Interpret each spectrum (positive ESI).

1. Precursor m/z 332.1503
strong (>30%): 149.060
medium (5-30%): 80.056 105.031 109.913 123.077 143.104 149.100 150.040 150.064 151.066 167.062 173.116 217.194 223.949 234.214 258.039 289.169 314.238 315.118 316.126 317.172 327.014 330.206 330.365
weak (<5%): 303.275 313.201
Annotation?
Likely formula C18H18O5 ([M+NH4]+, ion C18H22NO5+). This scan alone may not settle the call. (p = 0.71). It comes off at 5.4 min.
Peak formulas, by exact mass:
m/z 149.060 C9H9O2+
m/z 150.040 C4H8NO5+
m/z 173.116 C9H17O3+
Chance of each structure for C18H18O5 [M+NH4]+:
Diethylene glycol dibenzoate, O=C(OCCOCCOC(=O)c1ccccc1)c1ccccc1, p=0.32
other, p=0.68

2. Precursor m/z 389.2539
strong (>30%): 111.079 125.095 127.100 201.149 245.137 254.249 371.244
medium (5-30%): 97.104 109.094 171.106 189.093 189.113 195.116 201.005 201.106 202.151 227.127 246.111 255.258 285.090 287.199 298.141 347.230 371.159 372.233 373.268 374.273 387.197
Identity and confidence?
The ion is C20H37O7+. This scan alone may not settle the call. It comes off at 5.5 min.

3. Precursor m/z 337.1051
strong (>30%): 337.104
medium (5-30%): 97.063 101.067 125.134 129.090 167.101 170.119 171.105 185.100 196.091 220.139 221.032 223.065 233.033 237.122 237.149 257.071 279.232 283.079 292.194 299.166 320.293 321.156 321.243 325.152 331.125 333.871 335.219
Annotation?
The ion is C18H18NaO5+. Another ion of the same compound would help confirm this. Much of the strong signal is not assigned to this ion. It comes off at 5.5 min.

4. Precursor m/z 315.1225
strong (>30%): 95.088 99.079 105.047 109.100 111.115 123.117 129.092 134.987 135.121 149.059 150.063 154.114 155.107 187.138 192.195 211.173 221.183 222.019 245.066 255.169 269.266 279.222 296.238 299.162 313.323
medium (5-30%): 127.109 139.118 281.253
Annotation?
Ion formula probably C18H19O5+. This scan alone may not settle the call. Much of the strong signal is not assigned to this ion. It comes off at 5.6 min.

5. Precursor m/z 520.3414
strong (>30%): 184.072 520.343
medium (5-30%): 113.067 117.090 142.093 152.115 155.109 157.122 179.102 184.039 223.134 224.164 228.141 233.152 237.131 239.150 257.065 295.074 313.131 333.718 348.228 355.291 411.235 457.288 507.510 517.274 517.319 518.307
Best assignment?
The ion is C26H51NO7P+. This scan alone may not settle the call. It comes off at 5.6 min.

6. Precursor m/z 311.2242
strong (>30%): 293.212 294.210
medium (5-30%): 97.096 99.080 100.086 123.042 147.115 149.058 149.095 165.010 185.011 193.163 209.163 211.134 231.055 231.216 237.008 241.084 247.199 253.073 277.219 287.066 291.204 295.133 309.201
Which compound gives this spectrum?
Ion formula probably C18H31O4+. This scan alone may not settle the call. Much of the strong signal is not assigned to this ion. It comes off at 5.7 min.

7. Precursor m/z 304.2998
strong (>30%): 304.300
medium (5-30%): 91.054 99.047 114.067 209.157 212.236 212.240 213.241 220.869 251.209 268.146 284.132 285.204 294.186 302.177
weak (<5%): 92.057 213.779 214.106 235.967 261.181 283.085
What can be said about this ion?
The ion is C21H38N+. It comes off at 5.7 min.

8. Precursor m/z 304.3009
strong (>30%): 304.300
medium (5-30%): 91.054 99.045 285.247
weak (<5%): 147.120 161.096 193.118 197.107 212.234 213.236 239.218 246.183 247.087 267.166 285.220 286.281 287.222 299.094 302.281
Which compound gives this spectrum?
Ion formula probably C21H38N+. It comes off at 5.7 min.

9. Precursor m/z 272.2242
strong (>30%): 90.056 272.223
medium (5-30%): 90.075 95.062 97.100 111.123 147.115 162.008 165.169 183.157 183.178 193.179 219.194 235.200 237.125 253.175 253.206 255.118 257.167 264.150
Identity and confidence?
Likely formula C15H29NO3 ([M+H]+, ion C15H30NO3+). Likely class: Carboxylic acids and derivatives. (p = 0.79). It comes off at 5.7 min.
Peak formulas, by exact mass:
m/z 90.056 C3H8NO2+
m/z 97.100 C7H13+
m/z 219.194 C12H27O3+
m/z 272.223 precursor
Chance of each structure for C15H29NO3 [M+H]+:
N-Dodecanoyl-N-methylglycine, CCCCCCCCCCCC(=O)N(C)CC(=O)O, p=0.15
other, p=0.85

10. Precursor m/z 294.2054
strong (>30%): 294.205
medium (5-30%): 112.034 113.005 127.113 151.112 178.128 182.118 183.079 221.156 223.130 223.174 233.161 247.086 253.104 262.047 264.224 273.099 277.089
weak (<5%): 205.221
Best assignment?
The ion is C15H29NNaO3+. Another ion of the same compound would help confirm this. It comes off at 5.7 min.

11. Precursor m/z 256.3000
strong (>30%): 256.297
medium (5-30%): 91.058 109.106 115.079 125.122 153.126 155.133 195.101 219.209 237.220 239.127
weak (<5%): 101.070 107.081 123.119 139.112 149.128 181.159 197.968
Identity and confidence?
Not annotated. It comes off at 5.8 min.

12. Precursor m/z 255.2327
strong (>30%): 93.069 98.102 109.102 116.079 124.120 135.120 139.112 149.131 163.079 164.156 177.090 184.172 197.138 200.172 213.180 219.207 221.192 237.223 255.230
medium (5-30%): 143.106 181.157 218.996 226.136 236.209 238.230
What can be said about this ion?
Ion formula probably C16H31O2+. Much of the strong signal is not assigned to this ion. It comes off at 5.8 min.

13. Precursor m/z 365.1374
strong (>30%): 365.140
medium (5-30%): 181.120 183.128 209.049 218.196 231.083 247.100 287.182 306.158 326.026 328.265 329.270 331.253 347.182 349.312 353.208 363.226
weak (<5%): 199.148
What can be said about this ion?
The ion is C20H22NaO5+. Another ion of the same compound would help confirm this. It comes off at 5.9 min.

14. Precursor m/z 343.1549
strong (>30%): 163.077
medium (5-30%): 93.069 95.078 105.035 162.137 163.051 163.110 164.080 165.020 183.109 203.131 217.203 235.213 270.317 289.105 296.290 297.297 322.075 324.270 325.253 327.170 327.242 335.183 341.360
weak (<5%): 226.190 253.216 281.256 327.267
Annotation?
[M+H]+ of C20H22O5; best candidate, uncertain: Di(propylene glycol) dibenzoate, CC(COCC(C)OC(=O)c1ccccc1)OC(=O)c1ccccc1. (p = 0.60). It comes off at 5.9 min.
Peak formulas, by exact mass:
m/z 93.069 C7H9+
m/z 105.035 C7H5O+
m/z 163.077 C10H11O2+
m/z 163.110 C11H15O+
m/z 289.105 C16H17O5+
Chance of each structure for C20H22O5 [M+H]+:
Di(propylene glycol) dibenzoate, CC(COCC(C)OC(=O)c1ccccc1)OC(=O)c1ccccc1, p=0.60
3-(3-benzoyloxypropoxy)propyl benzoate, O=C(OCCCOCCCOC(=O)c1ccccc1)c1ccccc1, p=0.05
2-(2-benzoyloxypropoxy)propyl benzoate, CC(COC(=O)c1ccccc1)OCC(C)OC(=O)c1ccccc1, p=0.04
other, p=0.31

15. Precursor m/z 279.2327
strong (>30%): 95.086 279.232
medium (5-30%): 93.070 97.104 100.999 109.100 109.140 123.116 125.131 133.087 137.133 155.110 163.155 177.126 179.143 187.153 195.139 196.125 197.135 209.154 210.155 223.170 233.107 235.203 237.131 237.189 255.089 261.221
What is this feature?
The ion is C18H31O2+. (p = 0.96). It comes off at 5.9 min.
Peak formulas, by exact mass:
m/z 93.070 C7H9+
m/z 95.086 C7H11+
m/z 109.100 C8H13+
m/z 123.116 C9H15+
m/z 125.131 C9H17+
m/z 137.133 C10H17+
m/z 177.126 C12H17O+
m/z 179.143 C12H19O+
m/z 195.139 C12H19O2+
m/z 209.154 C13H21O2+
m/z 223.170 C14H23O2+
m/z 235.203 C16H27O+
m/z 261.221 C18H29O+
m/z 279.232 precursor

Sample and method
Organism: Homo sapiens
Instrument: maXis
Preparation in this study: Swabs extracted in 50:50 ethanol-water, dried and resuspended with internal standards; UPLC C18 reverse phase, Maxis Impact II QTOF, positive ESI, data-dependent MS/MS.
Material: skin swab, upper back
Clinical group: healthy
Method: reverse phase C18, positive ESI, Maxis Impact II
Time: Week 11
Data set: Lululemon clothes study
Tags: clothes, beauty
Accession: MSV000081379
